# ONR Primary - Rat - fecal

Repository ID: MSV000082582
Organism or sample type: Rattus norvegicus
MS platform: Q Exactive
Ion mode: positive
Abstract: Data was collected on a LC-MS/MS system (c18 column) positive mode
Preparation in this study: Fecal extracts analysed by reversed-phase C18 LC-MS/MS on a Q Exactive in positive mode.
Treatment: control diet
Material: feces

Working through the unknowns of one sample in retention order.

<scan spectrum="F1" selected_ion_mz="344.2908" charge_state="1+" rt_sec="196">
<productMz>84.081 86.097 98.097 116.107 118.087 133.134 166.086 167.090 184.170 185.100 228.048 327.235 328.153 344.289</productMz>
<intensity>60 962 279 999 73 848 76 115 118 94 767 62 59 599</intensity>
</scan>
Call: Ion C18H38N3O3+, likely [M+H]+ of C18H37N3O3; structure open. Class: Carboxylic acids and derivatives.
Annotated peaks: 84.081 C5H10N+; 86.097 C5H12N+; 98.097 C6H12N+; 116.107 C6H14NO+; 118.087 C5H12NO2+; 133.134 C6H17N2O+; 166.086 C9H12NO2+; 184.170 C11H22NO+; 344.289 C18H38N3O3+ (precursor)

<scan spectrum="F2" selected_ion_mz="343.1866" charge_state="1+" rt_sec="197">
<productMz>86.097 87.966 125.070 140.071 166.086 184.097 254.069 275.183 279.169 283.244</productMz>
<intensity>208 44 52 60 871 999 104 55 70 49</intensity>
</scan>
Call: Tentative composition C16H27N2O6+.
Annotated peaks: 86.097 C5H12N+; 125.070 C6H9N2O+; 140.071 C7H10NO2+; 166.086 C9H12NO2+; 184.097 C9H14NO3+

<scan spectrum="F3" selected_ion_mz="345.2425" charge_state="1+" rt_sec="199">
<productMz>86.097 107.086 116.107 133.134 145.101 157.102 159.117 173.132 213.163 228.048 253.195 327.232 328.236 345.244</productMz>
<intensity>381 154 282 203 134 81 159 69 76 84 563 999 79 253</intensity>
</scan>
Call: Neutral losses: H2O to 327.232. Fragments with one fitting formula: 173.132 C13H17+, 159.117 C12H15+, 157.102 C12H13+, 145.101 C11H13+, 133.134 C6H17N2O+, 116.107 C6H14NO+, 107.086 C8H11+, 86.097 C5H12N+. Often a marker: 86.097 (leucine or isoleucine immonium); isomers are possible. No confident formula. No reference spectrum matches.

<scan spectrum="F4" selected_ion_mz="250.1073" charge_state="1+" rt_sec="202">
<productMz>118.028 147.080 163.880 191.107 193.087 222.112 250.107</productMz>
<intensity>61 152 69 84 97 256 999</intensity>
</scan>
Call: Tentative composition C13H16NO4+. This scan alone may not settle the call.
Annotated peaks: 118.028 C7H4NO+; 147.080 C10H11O+; 191.107 C12H15O2+ (loss of CHNO2); 193.087 C11H13O3+ (loss of C2H3NO); 222.112 C12H16NO3+ (loss of CO); 250.107 C13H16NO4+ (precursor)
Possible structures for C13H15NO4 [M+H]+ (probability): 8% 1-(3,4-dimethoxyphenyl)-3-methylpyrrolidine-2,5-dione, COc1ccc(N2C(=O)CC(C)C2=O)cc1OC; 4% COc1cc(C=O)cc2c1OC(C)(C)C(=O)N2C; 3% Erinacerin M, CC(=O)c1cn2c(cc1=O)COC(=O)C2C(C)C; 85% none of these

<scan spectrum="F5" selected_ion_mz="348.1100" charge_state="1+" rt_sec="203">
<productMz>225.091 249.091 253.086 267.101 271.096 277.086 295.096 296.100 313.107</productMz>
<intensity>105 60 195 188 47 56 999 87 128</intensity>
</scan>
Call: Candidate ion formulas, none certain: C17H19ClN3O3+ (80% of fragment height). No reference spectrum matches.

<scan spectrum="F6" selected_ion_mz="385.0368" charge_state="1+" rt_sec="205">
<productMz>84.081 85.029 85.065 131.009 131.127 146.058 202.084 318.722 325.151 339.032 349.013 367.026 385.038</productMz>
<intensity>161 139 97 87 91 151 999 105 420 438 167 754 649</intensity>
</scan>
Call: Neutral losses: CH2O2 to 339.032. Fragments with one fitting formula: 85.065 C5H9O+, 85.029 C4H5O2+, 84.081 C5H10N+. Often a marker: 84.081 (lysine or pipecolate immonium); isomers are possible. Candidate ion formulas, none certain: C11H17N2O9S2+ (72% of fragment height). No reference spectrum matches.

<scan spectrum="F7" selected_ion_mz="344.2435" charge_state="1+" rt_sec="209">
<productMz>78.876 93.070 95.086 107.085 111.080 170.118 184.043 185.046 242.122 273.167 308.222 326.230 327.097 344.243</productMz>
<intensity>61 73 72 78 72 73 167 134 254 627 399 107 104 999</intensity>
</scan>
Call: Neutral losses: 2 H2O to 308.222. Fragments with one fitting formula: 170.118 C9H16NO2+, 107.085 C8H11+, 95.086 C7H11+, 93.070 C7H9+. No confident formula. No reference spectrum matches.

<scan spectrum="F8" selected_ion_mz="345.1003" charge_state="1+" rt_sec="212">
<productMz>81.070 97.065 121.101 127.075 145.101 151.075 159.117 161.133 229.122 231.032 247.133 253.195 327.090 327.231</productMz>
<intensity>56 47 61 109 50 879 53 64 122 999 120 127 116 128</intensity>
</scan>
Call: Tentatively gamma-CEHC sulfate, Cc1c(OS(=O)(=O)O)cc2c(c1C)OC(C)(CCC(=O)O)CC2 (C15H20O7S, [M+H]+).
Annotated peaks: 81.070 C6H9+; 97.065 C6H9O+; 121.101 C9H13+; 127.075 C7H11O2+; 145.101 C11H13+; 151.075 C9H11O2+; 159.117 C12H15+; 161.133 C12H17+; 231.032 C9H11O5S+; 247.133 C15H19O3+ (loss of H2O4S); 327.090 C15H19O6S+ (loss of H2O)
Possible structures for C15H20O7S [M+H]+ (probability): 61% gamma-CEHC sulfate, Cc1c(OS(=O)(=O)O)cc2c(c1C)OC(C)(CCC(=O)O)CC2; 39% none of these
